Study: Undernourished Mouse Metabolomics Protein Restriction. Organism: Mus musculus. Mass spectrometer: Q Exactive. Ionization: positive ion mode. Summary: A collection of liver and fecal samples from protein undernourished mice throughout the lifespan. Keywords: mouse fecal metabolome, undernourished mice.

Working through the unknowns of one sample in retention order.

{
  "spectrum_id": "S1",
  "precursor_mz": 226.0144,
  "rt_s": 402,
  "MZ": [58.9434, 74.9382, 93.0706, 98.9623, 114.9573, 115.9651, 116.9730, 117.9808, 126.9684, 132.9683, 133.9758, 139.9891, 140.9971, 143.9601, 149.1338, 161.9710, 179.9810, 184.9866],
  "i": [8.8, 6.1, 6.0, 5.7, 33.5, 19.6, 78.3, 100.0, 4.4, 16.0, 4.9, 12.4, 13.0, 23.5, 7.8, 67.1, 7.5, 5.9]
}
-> Likely inorganic or metal-containing ion.

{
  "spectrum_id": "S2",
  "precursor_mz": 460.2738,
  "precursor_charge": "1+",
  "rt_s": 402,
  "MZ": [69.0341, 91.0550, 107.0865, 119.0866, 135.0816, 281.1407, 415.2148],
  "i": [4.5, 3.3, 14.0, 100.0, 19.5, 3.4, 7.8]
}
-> Tentative composition C26H38NO6+. A better scan would help confirm this.
Peaks: 415.2148: C24H31O6+ (C2H7N lost); 135.0816: C9H11O+; 119.0866: C9H11+; 107.0865: C8H11+; 69.0341: C4H5O+

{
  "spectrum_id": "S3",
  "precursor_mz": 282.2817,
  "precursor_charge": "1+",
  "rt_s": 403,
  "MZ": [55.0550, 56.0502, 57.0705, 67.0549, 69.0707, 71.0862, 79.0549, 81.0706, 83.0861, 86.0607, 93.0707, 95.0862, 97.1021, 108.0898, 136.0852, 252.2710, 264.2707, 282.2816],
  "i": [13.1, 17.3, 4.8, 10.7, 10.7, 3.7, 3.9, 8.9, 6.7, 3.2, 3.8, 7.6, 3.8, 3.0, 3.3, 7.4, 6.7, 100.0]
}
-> Tentative composition C18H36NO+. A better scan would help confirm this.
Peaks: 282.2816: C18H36NO+ (precursor); 264.2707: C18H34N+ (H2O lost); 252.2710: C17H34N+ (CH2O lost); 97.1021: C7H13+ (C11H23NO lost); 95.0862: C7H11+ (C11H25NO lost); 93.0707: C7H9+ (C11H27NO lost); 86.0607: C4H8NO+ (C14H28 lost); 83.0861: C6H11+ (C12H25NO lost); 81.0706: C6H9+; 79.0549: C6H7+; 71.0862: C5H11+; 69.0707: C5H9+; 67.0549: C5H7+; 57.0705: C4H9+; 56.0502: C3H6N+; 55.0550: C4H7+

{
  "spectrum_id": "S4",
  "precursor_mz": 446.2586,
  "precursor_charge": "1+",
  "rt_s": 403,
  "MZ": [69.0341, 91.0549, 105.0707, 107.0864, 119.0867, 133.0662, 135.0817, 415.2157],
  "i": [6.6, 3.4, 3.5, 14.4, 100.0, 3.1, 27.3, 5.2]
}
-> Ion C25H36NO6+, likely [M+NH4]+ of C25H32O6; structure open. A better scan would help confirm this.
Structure candidates for C25H32O6 [M+NH4]+, most likely first: Cc1ccc(C2OC(C(O)CO)C3OC(c4ccc(C)c(C)c4)OC(C)C3O2)cc1C: 11%; Cc1ccc(C2OC3COC(c4ccc(C(C)C)cc4)OC3C(C(O)CO)O2)cc1C: 7%; Cc1ccc(C2OCC3OC(c4ccc(C(C)C)cc4)OC(C(O)CO)C3O2)cc1C: 4%; not listed: 78%
Peaks: 415.2157: C24H31O6+ (CH5N lost); 135.0817: C9H11O+; 119.0867: C9H11+; 107.0864: C8H11+; 69.0341: C4H5O+

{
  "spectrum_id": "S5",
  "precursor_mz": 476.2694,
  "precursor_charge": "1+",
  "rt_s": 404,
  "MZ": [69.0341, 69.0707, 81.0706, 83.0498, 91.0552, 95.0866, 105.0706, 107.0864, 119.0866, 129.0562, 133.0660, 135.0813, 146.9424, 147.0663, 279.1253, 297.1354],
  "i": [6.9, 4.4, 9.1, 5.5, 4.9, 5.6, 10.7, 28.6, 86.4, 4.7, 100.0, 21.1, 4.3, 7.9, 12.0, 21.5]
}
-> Tentative composition C26H38NO7+. A better scan would help confirm this.
Peaks: 297.1354: C15H21O6+ (C11H17NO lost); 279.1253: C15H19O5+ (C11H19NO2 lost); 147.0663: C6H11O4+; 135.0813: C9H11O+; 133.0660: C9H9O+; 129.0562: C6H9O3+; 119.0866: C9H11+; 107.0864: C8H11+; 105.0706: C8H9+; 95.0866: C7H11+; 91.0552: C7H7+; 83.0498: C5H7O+; 81.0706: C6H9+; 69.0707: C5H9+; 69.0341: C4H5O+

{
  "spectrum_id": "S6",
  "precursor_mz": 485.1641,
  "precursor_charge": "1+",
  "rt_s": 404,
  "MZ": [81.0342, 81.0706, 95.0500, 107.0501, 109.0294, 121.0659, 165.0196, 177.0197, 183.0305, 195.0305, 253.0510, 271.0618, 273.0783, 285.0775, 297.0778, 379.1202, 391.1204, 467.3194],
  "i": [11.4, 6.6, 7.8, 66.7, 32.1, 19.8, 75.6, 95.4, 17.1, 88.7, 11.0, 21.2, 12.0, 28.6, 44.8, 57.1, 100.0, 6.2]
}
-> Ion C29H25O7+, likely [M+H]+ of C29H24O7; structure open. A better scan would help confirm this.
Peaks: 391.1204: C23H19O6+ (C6H6O lost); 379.1202: C22H19O6+ (C7H6O lost); 297.0778: C17H13O5+ (C12H12O2 lost); 285.0775: C16H13O5+; 273.0783: C15H13O5+; 271.0618: C15H11O5+; 253.0510: C15H9O4+; 195.0305: C9H7O5+; 183.0305: C8H7O5+; 177.0197: C9H5O4+; 165.0196: C8H5O4+; 121.0659: C8H9O+; 109.0294: C6H5O2+; 107.0501: C7H7O+; 95.0500: C6H7O+; 81.0706: C6H9+; 81.0342: C5H5O+

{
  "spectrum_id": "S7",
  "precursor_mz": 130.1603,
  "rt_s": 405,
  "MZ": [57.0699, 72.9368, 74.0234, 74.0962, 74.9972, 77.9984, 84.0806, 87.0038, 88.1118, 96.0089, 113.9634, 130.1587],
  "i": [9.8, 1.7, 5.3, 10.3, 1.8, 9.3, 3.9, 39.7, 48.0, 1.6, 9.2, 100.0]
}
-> Tentative composition C8H20N+. Class: Organonitrogen compounds. A better scan would help confirm this.
Peaks: 130.1587: C8H20N+ (precursor); 88.1118: C5H14N+ (C3H6 lost); 74.0962: C4H12N+ (C4H8 lost); 57.0699: C4H9+ (C4H11N lost)

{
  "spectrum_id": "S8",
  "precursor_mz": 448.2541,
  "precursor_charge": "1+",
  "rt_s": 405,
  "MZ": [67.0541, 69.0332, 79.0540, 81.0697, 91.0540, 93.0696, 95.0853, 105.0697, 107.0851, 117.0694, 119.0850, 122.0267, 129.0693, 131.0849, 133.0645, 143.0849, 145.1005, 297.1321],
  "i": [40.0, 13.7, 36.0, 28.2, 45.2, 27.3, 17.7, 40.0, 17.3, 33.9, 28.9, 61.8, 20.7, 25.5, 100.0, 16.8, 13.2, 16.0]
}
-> Tentative composition C25H38NO4S+.
Peaks: 145.1005: C11H13+; 143.0849: C11H11+; 133.0645: C9H9O+; 131.0849: C10H11+; 129.0693: C10H9+; 122.0267: C3H8NO2S+; 119.0850: C9H11+; 117.0694: C9H9+; 107.0851: C8H11+; 105.0697: C8H9+; 95.0853: C7H11+; 93.0696: C7H9+; 91.0540: C7H7+; 81.0697: C6H9+; 79.0540: C6H7+; 69.0332: C4H5O+; 67.0541: C5H7+

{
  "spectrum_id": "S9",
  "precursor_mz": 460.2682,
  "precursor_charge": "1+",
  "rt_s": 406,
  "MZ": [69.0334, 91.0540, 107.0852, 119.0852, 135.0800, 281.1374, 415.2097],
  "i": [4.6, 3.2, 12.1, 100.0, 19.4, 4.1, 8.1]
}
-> Tentative composition C26H38NO6+. A better scan would help confirm this.
Peaks: 415.2097: C24H31O6+ (C2H7N lost); 281.1374: C15H21O5+ (C11H17NO lost); 135.0800: C9H11O+; 119.0852: C9H11+; 107.0852: C8H11+; 69.0334: C4H5O+

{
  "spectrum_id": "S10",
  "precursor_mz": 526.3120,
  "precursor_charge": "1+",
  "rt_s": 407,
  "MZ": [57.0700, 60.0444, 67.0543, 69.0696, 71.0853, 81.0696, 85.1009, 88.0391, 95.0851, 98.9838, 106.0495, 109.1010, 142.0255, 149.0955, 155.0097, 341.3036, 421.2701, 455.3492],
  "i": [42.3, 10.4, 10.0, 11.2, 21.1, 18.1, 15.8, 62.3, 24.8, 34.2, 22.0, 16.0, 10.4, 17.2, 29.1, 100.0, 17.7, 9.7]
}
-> A weak lead: LPS 18:0, C24H48NO9P, [M+H]+. A better scan would help confirm this.
Peaks: 421.2701: C21H42O6P+ (C3H7NO3 lost); 341.3036: C21H41O3+ (C3H8NO6P lost); 155.0097: C3H8O5P+; 149.0955: C10H13O+; 142.0255: C2H9NO4P+; 109.1010: C8H13+; 106.0495: C3H8NO3+; 98.9838: H4O4P+; 95.0851: C7H11+; 88.0391: C3H6NO2+; 85.1009: C6H13+; 81.0696: C6H9+; 71.0853: C5H11+; 69.0696: C5H9+; 67.0543: C5H7+; 60.0444: C2H6NO+; 57.0700: C4H9+

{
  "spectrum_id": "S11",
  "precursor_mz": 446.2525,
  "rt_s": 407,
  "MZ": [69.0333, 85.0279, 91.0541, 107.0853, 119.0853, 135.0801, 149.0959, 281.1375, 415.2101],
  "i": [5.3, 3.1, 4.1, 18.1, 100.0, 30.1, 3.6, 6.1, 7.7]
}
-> Ion C25H36NO6+, likely [M+NH4]+ of C25H32O6; structure open.
Structure candidates for C25H32O6 [M+NH4]+, most likely first: Cc1ccc(C2OC(C(O)CO)C3OC(c4ccc(C)c(C)c4)OC(C)C3O2)cc1C: 13%; Cc1ccc(C2OC3COC(c4ccc(C(C)C)cc4)OC3C(C(O)CO)O2)cc1C: 9%; Cc1ccc(C2OCC3OC(c4ccc(C(C)C)cc4)OC(C(O)CO)C3O2)cc1C: 5%; not listed: 73%
Peaks: 415.2101: C24H31O6+ (CH5N lost); 281.1375: C15H21O5+ (C10H15NO lost); 135.0801: C9H11O+; 119.0853: C9H11+; 107.0853: C8H11+; 91.0541: C7H7+; 69.0333: C4H5O+

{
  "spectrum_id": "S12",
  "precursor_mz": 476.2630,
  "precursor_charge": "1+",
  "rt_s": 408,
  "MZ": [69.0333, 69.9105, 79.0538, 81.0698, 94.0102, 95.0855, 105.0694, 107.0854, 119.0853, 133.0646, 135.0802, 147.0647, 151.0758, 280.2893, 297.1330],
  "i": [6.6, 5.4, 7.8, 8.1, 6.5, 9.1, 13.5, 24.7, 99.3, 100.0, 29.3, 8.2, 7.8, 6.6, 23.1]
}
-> Tentative composition C26H38NO7+. A better scan would help confirm this.
Peaks: 297.1330: C15H21O6+ (C11H17NO lost); 151.0758: C9H11O2+; 147.0647: C6H11O4+; 135.0802: C9H11O+; 133.0646: C9H9O+; 119.0853: C9H11+; 107.0854: C8H11+; 105.0694: C8H9+; 95.0855: C7H11+; 81.0698: C6H9+; 79.0538: C6H7+; 69.0333: C4H5O+

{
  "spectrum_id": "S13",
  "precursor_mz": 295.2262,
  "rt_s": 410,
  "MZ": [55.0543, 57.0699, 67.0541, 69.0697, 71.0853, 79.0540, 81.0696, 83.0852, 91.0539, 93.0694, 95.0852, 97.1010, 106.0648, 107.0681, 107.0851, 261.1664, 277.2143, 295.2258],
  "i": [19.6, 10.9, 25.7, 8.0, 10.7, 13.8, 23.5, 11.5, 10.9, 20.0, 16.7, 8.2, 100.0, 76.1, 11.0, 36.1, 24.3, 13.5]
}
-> Tentative composition C18H31O3+. A better scan would help confirm this.

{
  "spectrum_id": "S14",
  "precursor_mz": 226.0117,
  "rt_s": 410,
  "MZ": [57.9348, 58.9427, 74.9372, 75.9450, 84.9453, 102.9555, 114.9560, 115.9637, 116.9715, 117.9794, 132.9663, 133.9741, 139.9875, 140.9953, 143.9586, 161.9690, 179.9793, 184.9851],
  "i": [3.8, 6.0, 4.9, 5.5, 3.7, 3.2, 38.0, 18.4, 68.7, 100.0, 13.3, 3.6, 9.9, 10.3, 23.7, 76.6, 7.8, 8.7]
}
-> Likely inorganic or metal-containing ion.

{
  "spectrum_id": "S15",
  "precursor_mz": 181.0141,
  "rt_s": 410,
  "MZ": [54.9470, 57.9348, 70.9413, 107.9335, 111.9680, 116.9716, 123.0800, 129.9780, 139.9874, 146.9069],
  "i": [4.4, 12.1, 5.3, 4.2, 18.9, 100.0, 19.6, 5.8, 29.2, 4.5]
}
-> Likely inorganic or metal-containing ion.

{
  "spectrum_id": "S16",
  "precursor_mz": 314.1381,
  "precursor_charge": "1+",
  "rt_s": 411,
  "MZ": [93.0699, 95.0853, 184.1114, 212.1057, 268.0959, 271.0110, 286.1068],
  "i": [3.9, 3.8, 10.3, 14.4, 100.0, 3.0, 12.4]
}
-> Tentatively Coumarin 314, CCOC(=O)c1cc2cc3c4c(c2oc1=O)CCCN4CCC3 (C18H19NO4, [M+H]+). Class: Coumarins and derivatives.
Structure candidates for C18H19NO4 [M+H]+, most likely first: Coumarin 314, CCOC(=O)c1cc2cc3c4c(c2oc1=O)CCCN4CCC3: 52%; not listed: 48%
Peaks: 286.1068: C16H16NO4+ (C2H4 lost); 268.0959: C16H14NO3+ (C2H6O lost); 212.1057: C14H14NO+ (C4H6O3 lost); 184.1114: C13H14N+ (C5H6O4 lost)

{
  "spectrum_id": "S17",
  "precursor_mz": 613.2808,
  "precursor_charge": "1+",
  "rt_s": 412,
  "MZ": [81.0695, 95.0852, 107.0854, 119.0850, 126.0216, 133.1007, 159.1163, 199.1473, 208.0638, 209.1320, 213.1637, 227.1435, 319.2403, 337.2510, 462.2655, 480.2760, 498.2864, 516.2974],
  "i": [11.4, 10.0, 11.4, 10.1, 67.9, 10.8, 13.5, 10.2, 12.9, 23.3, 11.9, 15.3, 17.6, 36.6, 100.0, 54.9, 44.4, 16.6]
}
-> [M+NH4]+ of C26H45NO10S2; a weak lead is 3-Sulfocholyltaurine, CC(CCC(=O)NCCS(=O)(=O)O)C1CCC2C3C(O)CC4CC(OS(=O)(=O)O)CCC4(C)C3CC(O)C12C or something close to it.
Structure candidates for C26H45NO10S2 [M+NH4]+, most likely first: 3-Sulfocholyltaurine, CC(CCC(=O)NCCS(=O)(=O)O)C1CCC2C3C(O)CC4CC(OS(=O)(=O)O)CCC4(C)C3CC(O)C12C: 26%; CC(CCC(=O)NCCS(=O)(=O)O)C1CCC2C3C(OS(=O)(=O)O)CC4CC(O)CCC4(C)C3CC(O)C12C: 16%; not listed: 58%
Peaks: 516.2974: C26H46NO7S+ (H3NO3S lost); 227.1435: C16H19O+; 213.1637: C16H21+; 208.0638: C7H14NO4S+; 199.1473: C15H19+; 159.1163: C12H15+; 133.1007: C10H13+; 126.0216: C2H8NO3S+; 119.0850: C9H11+; 107.0854: C8H11+; 95.0852: C7H11+; 81.0695: C6H9+

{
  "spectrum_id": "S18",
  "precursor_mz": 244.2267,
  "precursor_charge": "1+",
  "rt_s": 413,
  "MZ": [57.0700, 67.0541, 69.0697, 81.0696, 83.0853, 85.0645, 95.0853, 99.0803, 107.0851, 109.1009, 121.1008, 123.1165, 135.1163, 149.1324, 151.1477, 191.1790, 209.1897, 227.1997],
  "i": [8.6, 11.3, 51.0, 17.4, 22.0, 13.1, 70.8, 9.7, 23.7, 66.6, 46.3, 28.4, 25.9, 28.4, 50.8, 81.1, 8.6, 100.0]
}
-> Tentative composition C14H30NO2+. This ion alone may not settle the call.
Peaks: 227.1997: C14H27O2+ (NH3 lost); 209.1897: C14H25O+ (H2O + NH3 lost); 191.1790: C14H23+ (2 H2O + NH3 lost); 151.1477: C11H19+ (C3H11NO2 lost); 149.1324: C11H17+ (C3H13NO2 lost); 123.1165: C9H15+ (C5H15NO2 lost); 121.1008: C9H13+ (C5H17NO2 lost); 109.1009: C8H13+ (C6H17NO2 lost); 107.0851: C8H11+ (C6H19NO2 lost); 99.0803: C6H11O+ (C8H19NO lost); 95.0853: C7H11+ (C7H19NO2 lost); 85.0645: C5H9O+ (C9H21NO lost); 83.0853: C6H11+ (C8H19NO2 lost); 81.0696: C6H9+ (C8H21NO2 lost); 69.0697: C5H9+ (C9H21NO2 lost); 67.0541: C5H7+ (C9H23NO2 lost); 57.0700: C4H9+ (C10H21NO2 lost)

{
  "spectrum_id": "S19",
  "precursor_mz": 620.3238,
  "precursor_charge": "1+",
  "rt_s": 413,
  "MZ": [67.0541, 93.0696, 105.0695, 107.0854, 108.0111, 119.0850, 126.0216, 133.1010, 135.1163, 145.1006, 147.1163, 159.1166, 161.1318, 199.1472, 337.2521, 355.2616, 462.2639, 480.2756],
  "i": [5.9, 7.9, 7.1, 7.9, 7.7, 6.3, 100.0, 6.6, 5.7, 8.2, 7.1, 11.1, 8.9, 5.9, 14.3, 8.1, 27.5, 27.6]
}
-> Ion C33H50NO8S+, likely [M+H]+ of C33H49NO8S; structure open. Class: Steroids and steroid derivatives.
Peaks: 462.2639: C26H40NO4S+ (C7H10O4 lost); 355.2616: C24H35O2+; 337.2521: C24H33O+; 199.1472: C15H19+; 161.1318: C12H17+; 159.1166: C12H15+; 147.1163: C11H15+; 145.1006: C11H13+; 135.1163: C10H15+; 133.1010: C10H13+; 126.0216: C2H8NO3S+; 119.0850: C9H11+; 108.0111: C2H6NO2S+; 107.0854: C8H11+; 105.0695: C8H9+; 93.0696: C7H9+; 67.0541: C5H7+

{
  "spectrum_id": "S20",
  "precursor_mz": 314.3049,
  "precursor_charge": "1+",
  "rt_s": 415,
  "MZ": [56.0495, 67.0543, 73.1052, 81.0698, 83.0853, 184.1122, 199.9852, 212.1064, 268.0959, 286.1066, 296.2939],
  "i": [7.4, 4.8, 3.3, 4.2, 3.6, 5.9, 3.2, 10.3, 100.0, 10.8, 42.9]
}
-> Tentative composition C19H40NO2+. A better scan would help confirm this. Some main peaks are unassigned, so the spectrum may be mixed.

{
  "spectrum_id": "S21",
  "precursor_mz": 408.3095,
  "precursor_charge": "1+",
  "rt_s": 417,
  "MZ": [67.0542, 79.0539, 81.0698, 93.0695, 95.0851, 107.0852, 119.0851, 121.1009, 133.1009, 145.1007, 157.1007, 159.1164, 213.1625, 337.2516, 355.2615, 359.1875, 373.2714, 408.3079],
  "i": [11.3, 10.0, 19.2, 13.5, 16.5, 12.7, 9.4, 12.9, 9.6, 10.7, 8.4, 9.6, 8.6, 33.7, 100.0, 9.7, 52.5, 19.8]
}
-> Ion C24H42NO4+, likely [M+NH4]+ of C24H38O4; structure open. Class: Steroids and steroid derivatives.
Structure candidates for C24H38O4 [M+NH4]+, most likely first: 7alpha-hydroxy-3-oxo-5beta-cholan-24-oate, CC(CCC(=O)O)C1CCC2C3C(O)CC4CC(=O)CCC4(C)C3CCC12C: 24%; 12alpha-hydroxy-3-oxo-5beta-cholan-24-oate, CC(CCC(=O)O)C1CCC2C3CCC4CC(=O)CCC4(C)C3CC(O)C12C: 22%; CC(CCC(=O)O)C1CCC2C3CC(=O)C4CC(O)CCC4(C)C3CCC12C: 11%; 1alpha-Hydroxy-3-oxo-5beta-cholan-24-oic Acid, CC(CCC(=O)O)C1CCC2C3CCC4CC(=O)CC(O)C4(C)C3CCC12C: 4%; 7-Ketoisodeoxycholic acid, CC(CCC(=O)O)C1CCC2C3C(=O)CC4CCCCC4(C)C3CC(O)C12C: 4%; not listed: 35%
Peaks: 408.3079: C24H42NO4+ (precursor); 373.2714: C24H37O3+ (H2O + NH3 lost); 355.2615: C24H35O2+ (2 H2O + NH3 lost); 337.2516: C24H33O+ (H9NO3 lost); 213.1625: C16H21+ (C8H21NO4 lost); 159.1164: C12H15+; 157.1007: C12H13+; 145.1007: C11H13+; 133.1009: C10H13+; 121.1009: C9H13+; 119.0851: C9H11+; 107.0852: C8H11+; 95.0851: C7H11+; 93.0695: C7H9+; 81.0698: C6H9+; 79.0539: C6H7+; 67.0542: C5H7+

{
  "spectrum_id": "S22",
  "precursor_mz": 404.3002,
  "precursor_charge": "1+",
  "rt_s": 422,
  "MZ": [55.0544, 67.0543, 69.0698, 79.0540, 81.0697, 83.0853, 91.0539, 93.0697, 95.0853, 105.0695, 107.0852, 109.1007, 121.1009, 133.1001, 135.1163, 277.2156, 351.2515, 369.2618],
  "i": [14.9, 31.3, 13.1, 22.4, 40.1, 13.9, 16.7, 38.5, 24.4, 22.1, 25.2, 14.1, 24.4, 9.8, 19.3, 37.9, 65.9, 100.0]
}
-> Ion C21H42NO6+, likely [M+NH4]+ of C21H38O6; structure open. A better scan would help confirm this.
Peaks: 369.2618: C21H37O5+ (H2O + NH3 lost); 351.2515: C21H35O4+ (2 H2O + NH3 lost); 277.2156: C18H29O2+ (C3H13NO4 lost); 135.1163: C10H15+; 133.1001: C10H13+; 121.1009: C9H13+; 109.1007: C8H13+; 107.0852: C8H11+; 105.0695: C8H9+; 95.0853: C7H11+; 93.0697: C7H9+; 91.0539: C7H7+; 83.0853: C6H11+; 81.0697: C6H9+; 79.0540: C6H7+; 69.0698: C5H9+; 67.0543: C5H7+; 55.0544: C4H7+

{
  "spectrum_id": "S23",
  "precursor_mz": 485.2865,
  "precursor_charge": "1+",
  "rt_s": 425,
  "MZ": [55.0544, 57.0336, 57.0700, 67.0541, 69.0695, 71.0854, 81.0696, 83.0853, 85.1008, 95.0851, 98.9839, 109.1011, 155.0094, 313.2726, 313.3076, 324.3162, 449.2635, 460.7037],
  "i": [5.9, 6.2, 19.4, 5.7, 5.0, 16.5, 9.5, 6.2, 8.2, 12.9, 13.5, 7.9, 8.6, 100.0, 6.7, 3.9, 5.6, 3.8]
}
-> A weak lead: LPG 16:0, C22H45O9P, [M+H]+. A better scan would help confirm this.
Peaks: 449.2635: C22H42O7P+ (2 H2O lost); 313.3076: C20H41O2+ (C2H5O7P lost); 313.2726: C19H37O3+ (C3H9O6P lost); 155.0094: C3H8O5P+; 109.1011: C8H13+; 98.9839: H4O4P+; 95.0851: C7H11+; 85.1008: C6H13+; 83.0853: C6H11+; 81.0696: C6H9+; 71.0854: C5H11+; 69.0695: C5H9+; 67.0541: C5H7+; 57.0700: C4H9+; 57.0336: C3H5O+; 55.0544: C4H7+

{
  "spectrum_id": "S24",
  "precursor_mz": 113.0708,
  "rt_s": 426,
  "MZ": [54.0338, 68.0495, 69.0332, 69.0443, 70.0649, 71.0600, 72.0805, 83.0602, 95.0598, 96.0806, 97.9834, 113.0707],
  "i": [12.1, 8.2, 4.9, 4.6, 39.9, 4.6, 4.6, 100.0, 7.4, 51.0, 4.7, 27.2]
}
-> Tentative composition C5H9N2O+. A better scan would help confirm this.
Structure candidates for C5H8N2O [M+H]+, most likely first: 2H-pyrimidin-1-ylmethanol, OCN1C=CC=NC1: 13%; not listed: 87%
Peaks: 113.0707: C5H9N2O+ (precursor); 95.0598: C5H7N2+ (H2O lost); 83.0602: C4H7N2+ (CH2O lost); 71.0600: C3H7N2+ (C2H2O lost); 70.0649: C4H8N+ (HNCO lost); 69.0443: C3H5N2+ (C2H4O lost); 69.0332: C4H5O+ (CH4N2 lost); 68.0495: C4H6N+ (CH3NO lost); 54.0338: C3H4N+ (C2H5NO lost)

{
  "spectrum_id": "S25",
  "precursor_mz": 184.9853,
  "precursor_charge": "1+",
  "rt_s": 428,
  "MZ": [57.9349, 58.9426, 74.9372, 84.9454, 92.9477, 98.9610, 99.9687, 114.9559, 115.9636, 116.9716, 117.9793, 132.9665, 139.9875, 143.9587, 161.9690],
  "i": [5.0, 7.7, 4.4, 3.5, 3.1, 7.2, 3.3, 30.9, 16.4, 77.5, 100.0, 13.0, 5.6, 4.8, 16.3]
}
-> Likely inorganic or metal-containing ion.
